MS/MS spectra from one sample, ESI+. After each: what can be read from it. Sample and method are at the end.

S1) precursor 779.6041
High: 86.0957 [C5H12N+] 146.9810 184.0726 [C5H15NO4P+] | Mid: 71.0724 124.9992 [C2H6O4P+] 596.4729 | Low: 57.0695 60.0803 [C3H10N+] 67.0537 81.0693 [C6H9+] 87.0991 93.0693 95.0848 574.4899
ID: Tentatively the lipid SM 40:5;O2 (C45H83N2O6P, [M+H]+). It comes off at 1036 s.

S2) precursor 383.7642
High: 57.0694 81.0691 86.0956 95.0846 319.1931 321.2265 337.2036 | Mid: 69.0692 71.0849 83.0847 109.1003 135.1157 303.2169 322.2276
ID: Low-mass fragments fit 135.1157 C10H15+, 109.1003 C8H13+, 95.0846 C7H11+, 86.0956 C5H12N+, 83.0847 C6H11+, 81.0691 C6H9+, 71.0849 C5H11+, 69.0692 C5H9+, 57.0694 C4H9+. It comes off at 1037 s.

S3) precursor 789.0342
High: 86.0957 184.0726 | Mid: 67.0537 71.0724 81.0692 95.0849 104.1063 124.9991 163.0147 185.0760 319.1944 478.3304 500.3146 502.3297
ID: Low-mass fragments fit 104.1063 C5H14NO+, 95.0849 C7H11+, 86.0957 C5H12N+, 81.0692 C6H9+, 67.0537 C5H7+. It comes off at 1037 s.

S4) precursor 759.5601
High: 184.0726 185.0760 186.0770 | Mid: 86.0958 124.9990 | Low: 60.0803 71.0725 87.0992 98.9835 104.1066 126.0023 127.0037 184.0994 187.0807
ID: Low-mass fragments fit 86.0958 C5H12N+. Candidate ion formulas, none certain: C41H80N2O8P+, score 0.08. It comes off at 1038 s.

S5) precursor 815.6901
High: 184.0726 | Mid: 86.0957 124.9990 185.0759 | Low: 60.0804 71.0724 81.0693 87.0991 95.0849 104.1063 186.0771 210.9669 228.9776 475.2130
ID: Likely the lipid SM 42:2;O2 (C47H93N2O6P, [M+H]+). The selected precursor is its M+2 isotope peak. It comes off at 1041 s.

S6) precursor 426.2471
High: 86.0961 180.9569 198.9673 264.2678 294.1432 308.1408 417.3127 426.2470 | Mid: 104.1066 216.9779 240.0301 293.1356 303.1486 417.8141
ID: Low-mass fragments fit 104.1066 C5H14NO+, 86.0961 C5H12N+. It comes off at 1047 s.

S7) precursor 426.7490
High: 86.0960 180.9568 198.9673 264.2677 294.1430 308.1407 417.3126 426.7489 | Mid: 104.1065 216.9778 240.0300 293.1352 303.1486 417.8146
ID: Low-mass fragments fit 104.1065 C5H14NO+, 86.0960 C5H12N+. It comes off at 1048 s.

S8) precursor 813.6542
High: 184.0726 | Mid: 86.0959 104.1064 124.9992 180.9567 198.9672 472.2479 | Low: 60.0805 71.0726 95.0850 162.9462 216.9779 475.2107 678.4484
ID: Low-mass fragments fit 104.1064 C5H14NO+, 86.0959 C5H12N+. It comes off at 1049 s.

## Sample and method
Organism or sample type: Homo sapiens
Mass spectrometer: Orbitrap Fusion Lumos
Method: C18 HSS T3, positive mode
Material: plasma (NIST RM 8231 suite)
Extract: cold ethanol protein precipitation
Group: suite 1 material C
Data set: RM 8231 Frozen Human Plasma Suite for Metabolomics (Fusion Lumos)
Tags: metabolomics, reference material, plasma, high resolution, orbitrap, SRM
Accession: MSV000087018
